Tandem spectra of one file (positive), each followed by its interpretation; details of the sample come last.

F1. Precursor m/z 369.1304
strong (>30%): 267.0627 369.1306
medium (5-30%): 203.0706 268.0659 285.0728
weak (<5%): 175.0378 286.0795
[M+Na]+ of C19H22O6; a weak lead is CC(C)CC(=O)OC1c2c(ccc3ccc(=O)oc23)OC(C)(C)C1O or something close to it. Class: Coumarins and derivatives. (p = 0.51). RT = 345 s.
Peak formulas, by exact mass: m/z 369.1306 C19H22NaO6+ (precursor); m/z 285.0728 C14H14NaO5+ loss of C5H8O; m/z 267.0627 C14H12NaO4+; m/z 203.0706 C12H11O3+
Candidates for C19H22O6 [M+Na]+, with the chance of each: CCC(C)C(=O)OC1c2c(ccc3ccc(=O)oc23)OC(C)(C)C1O, p=8%; CC(C)CC(=O)OC1c2c(ccc3ccc(=O)oc23)OC(C)(C)C1O, p=4%; CCC(C)C(=O)OC1C(O)c2c(ccc3ccc(=O)oc23)OC1(C)C, p=4%; other, p=84%

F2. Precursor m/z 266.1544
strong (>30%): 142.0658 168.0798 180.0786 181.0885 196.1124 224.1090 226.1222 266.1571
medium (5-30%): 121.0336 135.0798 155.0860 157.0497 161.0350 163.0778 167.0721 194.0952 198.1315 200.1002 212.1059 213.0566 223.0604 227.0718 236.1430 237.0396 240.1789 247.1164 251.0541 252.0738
Mass differences fit CH2O to 236.1430. Small ions: 155.0860 C12H11+, 142.0658 C10H8N+. No formula scored well. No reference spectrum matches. RT = 348 s

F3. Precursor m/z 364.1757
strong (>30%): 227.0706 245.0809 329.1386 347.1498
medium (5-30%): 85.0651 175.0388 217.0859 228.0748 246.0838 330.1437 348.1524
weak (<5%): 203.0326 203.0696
[M+NH4]+ of C19H22O6; a weak lead is CC(C)CC(=O)OC1C(O)c2c(ccc3ccc(=O)oc23)OC1(C)C or something close to it. Class: Coumarins and derivatives. (p = 0.51). RT = 352 s.
Peak formulas, by exact mass: m/z 347.1498 C19H23O6+ loss of NH3; m/z 329.1386 C19H21O5+ loss of H2O + NH3; m/z 245.0809 C14H13O4+; m/z 217.0859 C13H13O3+; m/z 203.0696 C12H11O3+; m/z 175.0388 C10H7O3+; m/z 85.0651 C5H9O+
Candidates for C19H22O6 [M+NH4]+, with the chance of each: CC(C)CC(=O)OC1C(O)c2c(ccc3ccc(=O)oc23)OC1(C)C, p=34%; CC(C)CC(=O)OC1c2c(ccc3ccc(=O)oc23)OC(C)(C)C1O, p=8%; CCC(C)C(=O)OC1C(O)c2c(ccc3ccc(=O)oc23)OC1(C)C, p=6%; CCC(C)C(=O)OC1c2c(ccc3ccc(=O)oc23)OC(C)(C)C1O, p=3%; other, p=49%

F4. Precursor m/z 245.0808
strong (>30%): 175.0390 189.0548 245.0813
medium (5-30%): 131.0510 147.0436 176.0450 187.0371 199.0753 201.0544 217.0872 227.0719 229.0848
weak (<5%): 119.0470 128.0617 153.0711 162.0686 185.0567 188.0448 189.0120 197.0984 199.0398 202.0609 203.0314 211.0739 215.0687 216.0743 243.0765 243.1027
Composition C14H13O4+; not identified further. This scan alone may not settle the call. (p = 0.97). RT = 352 s.
Peak formulas, by exact mass: m/z 201.0544 C12H9O3+ loss of C2H4O; m/z 199.0753 C13H11O2+ loss of CH2O2; m/z 199.0398 C12H7O3+ loss of C2H6O; m/z 189.0548 C11H9O3+ loss of C3H4O; m/z 175.0390 C10H7O3+ loss of C4H6O; m/z 147.0436 C9H7O2+ loss of C5H6O2

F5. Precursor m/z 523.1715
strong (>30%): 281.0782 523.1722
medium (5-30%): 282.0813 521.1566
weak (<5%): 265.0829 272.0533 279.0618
C30H28NaO7+; most likely C30H28O7 as [M+Na]+. No structure assigned. (p = 0.83). RT = 353 s.
Peak formulas, by exact mass: m/z 523.1722 C30H28NaO7+ (precursor); m/z 281.0782 C15H14NaO4+; m/z 279.0618 C15H12NaO4+; m/z 265.0829 C15H14NaO3+

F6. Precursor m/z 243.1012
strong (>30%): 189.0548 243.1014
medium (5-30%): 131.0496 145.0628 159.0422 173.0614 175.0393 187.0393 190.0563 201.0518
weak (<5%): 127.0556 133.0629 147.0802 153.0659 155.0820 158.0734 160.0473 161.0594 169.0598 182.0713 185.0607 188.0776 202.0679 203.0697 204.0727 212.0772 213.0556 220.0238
Composition C15H15O3+; not identified further. This scan alone may not settle the call. (p = 0.97). RT = 353 s.
Peak formulas, by exact mass: m/z 243.1014 C15H15O3+ (precursor); m/z 213.0556 C13H9O3+ loss of C2H6; m/z 203.0697 C12H11O3+ loss of C3H4; m/z 189.0548 C11H9O3+ loss of C4H6; m/z 187.0393 C11H7O3+ loss of C4H8; m/z 175.0393 C10H7O3+ loss of C5H8; m/z 161.0594 C10H9O2+ loss of C5H6O; m/z 147.0802 C10H11O+ loss of C5H4O2; m/z 131.0496 C9H7O+

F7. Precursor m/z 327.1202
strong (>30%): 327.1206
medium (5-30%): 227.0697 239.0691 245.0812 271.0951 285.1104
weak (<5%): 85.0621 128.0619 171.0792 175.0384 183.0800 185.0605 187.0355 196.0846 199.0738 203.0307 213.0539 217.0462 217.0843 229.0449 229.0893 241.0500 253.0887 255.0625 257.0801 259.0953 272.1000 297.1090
Likely metal adduct ion. (p = 0.60). RT = 354 s

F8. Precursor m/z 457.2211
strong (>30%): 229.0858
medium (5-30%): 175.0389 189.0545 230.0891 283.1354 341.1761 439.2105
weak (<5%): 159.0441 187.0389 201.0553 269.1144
C26H33O7+; most likely C26H32O7 as [M+H]+. No structure assigned. (p = 0.74). RT = 354 s.
Peak formulas, by exact mass: m/z 439.2105 C26H31O6+ loss of H2O; m/z 341.1761 C21H25O4+; m/z 229.0858 C14H13O3+; m/z 189.0545 C11H9O3+; m/z 175.0389 C10H7O3+

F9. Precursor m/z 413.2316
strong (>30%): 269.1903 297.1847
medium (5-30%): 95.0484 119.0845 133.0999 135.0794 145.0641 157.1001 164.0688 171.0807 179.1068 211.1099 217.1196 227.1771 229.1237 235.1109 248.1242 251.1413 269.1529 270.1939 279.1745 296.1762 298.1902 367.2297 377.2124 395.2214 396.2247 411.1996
C25H33O5+; most likely C25H32O5 as [M+H]+. No structure assigned. (p = 0.80). RT = 355 s.
Peak formulas, by exact mass: m/z 395.2214 C25H31O4+ loss of H2O; m/z 377.2124 C25H29O3+ loss of 2 H2O; m/z 297.1847 C20H25O2+; m/z 279.1745 C20H23O+; m/z 269.1903 C19H25O+; m/z 269.1529 C18H21O2+; m/z 235.1109 C17H15O+; m/z 179.1068 C11H15O2+; m/z 171.0807 C12H11O+; m/z 157.1001 C12H13+; m/z 145.0641 C10H9O+; m/z 135.0794 C9H11O+; m/z 119.0845 C9H11+; m/z 95.0484 C6H7O+

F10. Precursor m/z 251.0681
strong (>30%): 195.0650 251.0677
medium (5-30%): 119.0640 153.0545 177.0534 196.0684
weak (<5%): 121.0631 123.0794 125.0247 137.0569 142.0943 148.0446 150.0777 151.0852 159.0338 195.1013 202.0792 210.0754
Tentative composition C14H12NaO3+. May be an in-source fragment. Some main peaks are unassigned, so the spectrum may be mixed. RT = 355 s

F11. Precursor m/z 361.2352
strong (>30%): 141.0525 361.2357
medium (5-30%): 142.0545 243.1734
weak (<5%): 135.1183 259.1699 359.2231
Tentative composition C20H34NaO4+. This scan alone may not settle the call. (p = 0.81). RT = 357 s.
Peak formulas, by exact mass: m/z 361.2357 C20H34NaO4+ (precursor); m/z 259.1699 C17H23O2+; m/z 243.1734 C17H23O+; m/z 141.0525 C5H10NaO3+

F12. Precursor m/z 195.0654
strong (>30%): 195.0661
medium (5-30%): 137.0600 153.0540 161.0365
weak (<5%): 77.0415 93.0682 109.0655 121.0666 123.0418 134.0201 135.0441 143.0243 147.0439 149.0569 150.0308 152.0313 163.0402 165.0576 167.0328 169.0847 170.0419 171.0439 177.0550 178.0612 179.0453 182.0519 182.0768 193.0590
C10H11O4+; most likely C10H10O4 as [M+H]+. No structure assigned. RT = 358 s

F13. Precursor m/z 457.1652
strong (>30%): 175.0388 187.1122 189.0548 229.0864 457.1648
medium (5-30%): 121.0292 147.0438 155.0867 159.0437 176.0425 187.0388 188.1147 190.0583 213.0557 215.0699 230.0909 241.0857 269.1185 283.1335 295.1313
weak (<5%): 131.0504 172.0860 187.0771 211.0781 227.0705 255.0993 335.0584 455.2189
Tentative composition C28H25O6+. (p = 0.82). RT = 358 s.
Peak formulas, by exact mass: m/z 457.1648 C28H25O6+ (precursor); m/z 295.1313 C19H19O3+; m/z 283.1335 C18H19O3+; m/z 269.1185 C17H17O3+; m/z 241.0857 C15H13O3+; m/z 229.0864 C14H13O3+; m/z 227.0705 C14H11O3+; m/z 215.0699 C13H11O3+; m/z 189.0548 C11H9O3+; m/z 187.1122 C13H15O+; m/z 187.0388 C11H7O3+; m/z 175.0388 C10H7O3+; m/z 159.0437 C10H7O2+; m/z 147.0438 C9H7O2+; m/z 121.0292 C7H5O2+

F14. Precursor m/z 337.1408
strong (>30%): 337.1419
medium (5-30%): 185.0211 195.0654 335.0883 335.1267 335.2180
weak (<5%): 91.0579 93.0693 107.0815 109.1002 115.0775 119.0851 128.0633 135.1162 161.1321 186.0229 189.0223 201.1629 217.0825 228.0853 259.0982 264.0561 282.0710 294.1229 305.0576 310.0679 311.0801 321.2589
Tentative composition C19H22NaO4+. RT = 367 s

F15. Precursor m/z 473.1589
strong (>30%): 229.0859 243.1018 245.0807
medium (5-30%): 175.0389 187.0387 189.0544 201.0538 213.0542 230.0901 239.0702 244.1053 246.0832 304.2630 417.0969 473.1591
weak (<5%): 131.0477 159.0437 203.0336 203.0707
C28H25O7+; most likely C28H24O7 as [M+H]+. No structure assigned. (p = 0.88). RT = 367 s.
Peak formulas, by exact mass: m/z 473.1591 C28H25O7+ (precursor); m/z 417.0969 C24H17O7+ loss of C4H8; m/z 245.0807 C14H13O4+; m/z 243.1018 C15H15O3+; m/z 239.0702 C15H11O3+; m/z 229.0859 C14H13O3+; m/z 213.0542 C13H9O3+; m/z 201.0538 C12H9O3+; m/z 189.0544 C11H9O3+; m/z 187.0387 C11H7O3+; m/z 175.0389 C10H7O3+; m/z 159.0437 C10H7O2+

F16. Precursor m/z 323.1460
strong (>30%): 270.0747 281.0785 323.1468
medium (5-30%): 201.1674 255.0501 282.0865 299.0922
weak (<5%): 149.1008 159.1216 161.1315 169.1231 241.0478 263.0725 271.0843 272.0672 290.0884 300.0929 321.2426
Tentative composition C15H24NaO6+. May be an in-source fragment. Some main peaks are unassigned, so the spectrum may be mixed. RT = 369 s

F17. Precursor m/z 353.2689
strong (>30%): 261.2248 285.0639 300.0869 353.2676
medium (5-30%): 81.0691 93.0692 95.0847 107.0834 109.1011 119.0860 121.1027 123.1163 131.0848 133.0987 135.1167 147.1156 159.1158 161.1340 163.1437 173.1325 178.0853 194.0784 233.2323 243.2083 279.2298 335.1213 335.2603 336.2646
Composition C21H37O4+; not identified further. RT = 370 s

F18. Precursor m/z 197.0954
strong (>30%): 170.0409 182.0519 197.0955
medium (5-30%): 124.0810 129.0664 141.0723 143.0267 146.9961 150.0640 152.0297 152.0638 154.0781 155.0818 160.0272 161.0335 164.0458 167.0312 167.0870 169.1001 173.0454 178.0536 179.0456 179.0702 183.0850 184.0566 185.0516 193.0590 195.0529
Tentative composition C14H13O+. May be an in-source fragment. Some main peaks are unassigned, so the spectrum may be mixed. RT = 371 s

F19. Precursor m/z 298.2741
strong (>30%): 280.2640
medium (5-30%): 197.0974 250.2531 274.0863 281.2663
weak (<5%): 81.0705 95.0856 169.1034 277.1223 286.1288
Composition C18H36NO2+; not identified further. This scan alone may not settle the call. (p = 0.91). RT = 372 s.
Peak formulas, by exact mass: m/z 280.2640 C18H34NO+ loss of H2O; m/z 250.2531 C17H32N+ loss of CH4O2; m/z 95.0856 C7H11+; m/z 81.0705 C6H9+

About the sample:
Source: Citrus sinensis
Instrument: maXis 4G
Preparation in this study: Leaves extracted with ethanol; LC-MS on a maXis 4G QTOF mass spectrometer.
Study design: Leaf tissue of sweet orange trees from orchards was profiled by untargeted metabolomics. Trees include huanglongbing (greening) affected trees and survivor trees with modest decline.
Extract: ethanol
Method: maXis 4G LC-MS
Material: leaf
Study: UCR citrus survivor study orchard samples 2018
